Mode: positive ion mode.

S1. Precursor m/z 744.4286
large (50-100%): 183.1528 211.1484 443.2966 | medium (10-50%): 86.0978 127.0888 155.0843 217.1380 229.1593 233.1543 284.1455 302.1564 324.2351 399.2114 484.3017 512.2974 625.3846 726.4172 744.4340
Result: Mass differences fit H2O to 726.4172. RT 5.2 min.

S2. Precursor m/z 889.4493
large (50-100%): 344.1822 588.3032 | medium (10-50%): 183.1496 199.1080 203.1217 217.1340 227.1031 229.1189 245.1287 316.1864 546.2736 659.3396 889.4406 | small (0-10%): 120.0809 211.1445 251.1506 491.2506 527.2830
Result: Fragments: 588.3032 C29H42N5O8+, 217.1340 C13H17N2O+, 199.1080 C9H15N2O3+. Tentative composition C45H61N8O11+. Confidence 0.53. RT 5.2 min.

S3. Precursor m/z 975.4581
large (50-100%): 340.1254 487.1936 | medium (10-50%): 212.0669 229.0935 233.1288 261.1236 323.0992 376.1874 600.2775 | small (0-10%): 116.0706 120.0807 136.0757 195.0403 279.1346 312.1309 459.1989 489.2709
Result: Assigned ions: 261.1236 C14H17N2O3+, 233.1288 C13H17N2O2+, 229.0935 C8H13N4O4+, 212.0669 C8H10N3O4+, 195.0403 C8H7N2O4+, 116.0706 C5H10NO2+. Tentative composition C47H63N10O13+. Confidence 0.60. RT 5.2 min.

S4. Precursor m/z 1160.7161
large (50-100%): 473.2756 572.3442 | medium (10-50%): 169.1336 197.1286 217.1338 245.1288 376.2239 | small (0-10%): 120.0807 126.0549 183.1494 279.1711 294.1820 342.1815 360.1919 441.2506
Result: Likely formula C30H45N5O6 ([2M+NH4]+, ion C60H94N11O12+). Another ion of the same compound would help confirm this. Confidence 0.80. RT 5.2 min.

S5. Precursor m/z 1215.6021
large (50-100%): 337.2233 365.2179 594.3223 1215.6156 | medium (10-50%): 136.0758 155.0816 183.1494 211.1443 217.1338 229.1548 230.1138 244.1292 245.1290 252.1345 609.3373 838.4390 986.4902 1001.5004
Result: Small ions: 155.0816 C7H11N2O2+, 136.0758 C8H10NO+. Often a marker: 136.0758 (tyrosine immonium); isomers are possible. RT 5.2 min.

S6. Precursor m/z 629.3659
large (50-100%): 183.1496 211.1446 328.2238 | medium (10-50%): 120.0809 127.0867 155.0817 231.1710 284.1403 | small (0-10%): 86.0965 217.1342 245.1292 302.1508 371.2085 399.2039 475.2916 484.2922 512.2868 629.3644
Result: Peaks explained: 328.2238 C16H30N3O4+, 183.1496 C10H19N2O+. Tentatively CCC(C)C(NC(=O)C1CCCN1C(=O)C(Cc1ccccc1)NC(=O)C1CCCN1C(=O)CN)C(=O)NC(C(=O)O)C(C)C or a related isomer (C32H48N6O7, [M+H]+). Likely class: Polypeptides. Confidence 0.52. RT 5.2 min.
Structure candidates for C32H48N6O7 [M+H]+, most likely first: CCC(C)C(NC(=O)C1CCCN1C(=O)C(Cc1ccccc1)NC(=O)C1CCCN1C(=O)CN)C(=O)NC(C(=O)O)C(C)C, p=0.42; CC(C)CC(NC(=O)C1CCCN1C(=O)C(Cc1ccccc1)NC(=O)C1CCCN1C(=O)CN)C(=O)NC(C(=O)O)C(C)C (in silico), p=0.07; other, p=0.51

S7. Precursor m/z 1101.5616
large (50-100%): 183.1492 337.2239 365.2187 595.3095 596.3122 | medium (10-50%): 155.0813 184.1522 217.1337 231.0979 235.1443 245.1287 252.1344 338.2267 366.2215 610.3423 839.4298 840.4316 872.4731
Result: Fragments: 252.1344 C12H18N3O3+, 245.1287 C14H17N2O2+, 231.0979 C9H15N2O5+, 217.1337 C13H17N2O+, 183.1492 C10H19N2O+, 155.0813 C7H11N2O2+. Tentative composition C55H77N10O14+. Confidence 0.59. RT 5.2 min.

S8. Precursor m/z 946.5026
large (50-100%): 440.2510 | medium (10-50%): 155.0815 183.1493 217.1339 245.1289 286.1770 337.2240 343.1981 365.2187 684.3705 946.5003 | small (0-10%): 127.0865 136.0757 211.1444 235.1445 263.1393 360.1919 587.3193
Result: Likely formula C48H67N9O11 ([M+H]+, ion C48H68N9O11+). Confidence 0.82. RT 5.2 min.

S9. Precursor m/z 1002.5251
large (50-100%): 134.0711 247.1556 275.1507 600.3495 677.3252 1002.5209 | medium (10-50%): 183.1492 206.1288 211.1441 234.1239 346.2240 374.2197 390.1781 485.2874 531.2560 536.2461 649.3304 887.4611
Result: Small ions: 134.0711 C7H8N3+. RT 5.3 min.

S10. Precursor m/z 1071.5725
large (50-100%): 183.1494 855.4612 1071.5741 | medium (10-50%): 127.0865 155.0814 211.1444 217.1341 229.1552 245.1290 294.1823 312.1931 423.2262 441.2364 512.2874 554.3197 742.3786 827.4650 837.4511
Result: Small ions: 127.0865 C6H11N2O+. RT 5.3 min.

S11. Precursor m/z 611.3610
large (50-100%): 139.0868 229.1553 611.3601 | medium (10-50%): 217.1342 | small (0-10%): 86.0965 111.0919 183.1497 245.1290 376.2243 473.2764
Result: Ion formula C27H56NaO13+; adduct and structure open. Another ion of the same compound would help confirm this. RT 5.3 min.

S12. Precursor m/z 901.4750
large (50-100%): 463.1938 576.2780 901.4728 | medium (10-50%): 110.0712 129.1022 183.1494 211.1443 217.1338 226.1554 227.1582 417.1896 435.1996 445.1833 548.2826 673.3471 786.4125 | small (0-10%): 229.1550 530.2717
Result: Tentative composition C40H66N10NaO12+. Another ion of the same compound would help confirm this. Confidence 0.62. RT 5.3 min.

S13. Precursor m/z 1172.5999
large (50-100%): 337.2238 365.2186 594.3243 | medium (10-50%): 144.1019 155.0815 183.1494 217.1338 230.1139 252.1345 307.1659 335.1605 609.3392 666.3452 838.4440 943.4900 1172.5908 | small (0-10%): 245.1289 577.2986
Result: Small ions: 155.0815 C7H11N2O2+, 144.1019 C7H14NO2+. RT 5.3 min.

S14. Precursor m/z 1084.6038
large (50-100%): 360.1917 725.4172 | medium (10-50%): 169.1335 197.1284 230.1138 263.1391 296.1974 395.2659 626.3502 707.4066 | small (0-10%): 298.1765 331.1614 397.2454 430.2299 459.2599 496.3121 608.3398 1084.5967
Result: Peaks explained: 360.1917 C19H26N3O4+, 296.1974 C15H26N3O3+, 263.1391 C14H19N2O3+. Tentatively CC(C)C(NC(=O)C(NC(=O)C1CCCN1C(=O)C(NC(=O)C(CCC(N)=O)NC(=O)C(N)C(C)O)C(C)O)C(C)C)C(=O)NC(C(=O)N1CCCC1C(=O)N1CCCC1C(=O)NC(Cc1ccccc1)C(=O)O)C(C)C or a related isomer (C52H81N11O14, [M+H]+). Confidence 0.50. RT 5.3 min.
Structure candidates for C52H81N11O14 [M+H]+, most likely first: CC(C)C(NC(=O)C(NC(=O)C1CCCN1C(=O)C(NC(=O)C(CCC(N)=O)NC(=O)C(N)C(C)O)C(C)O)C(C)C)C(=O)NC(C(=O)N1CCCC1C(=O)N1CCCC1C(=O)NC(Cc1ccccc1)C(=O)O)C(C)C, p=0.35; other, p=0.65

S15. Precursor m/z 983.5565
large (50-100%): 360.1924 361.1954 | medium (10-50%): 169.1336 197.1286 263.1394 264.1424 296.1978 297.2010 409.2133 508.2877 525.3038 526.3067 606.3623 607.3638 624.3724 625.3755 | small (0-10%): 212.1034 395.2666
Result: Likely formula C48H74N10O12 ([M+H]+, ion C48H75N10O12+). A better scan would help confirm this. Confidence 0.76. RT 5.3 min.

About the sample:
Source: Escherichia coli
Mass spectrometer: Orbitrap ID-X
Study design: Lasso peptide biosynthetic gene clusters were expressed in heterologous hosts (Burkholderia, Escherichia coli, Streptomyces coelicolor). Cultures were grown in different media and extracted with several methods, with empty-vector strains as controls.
Extract: XAD resin
Method: Orbitrap ID-X LC-MS/MS
Medium: LB
Data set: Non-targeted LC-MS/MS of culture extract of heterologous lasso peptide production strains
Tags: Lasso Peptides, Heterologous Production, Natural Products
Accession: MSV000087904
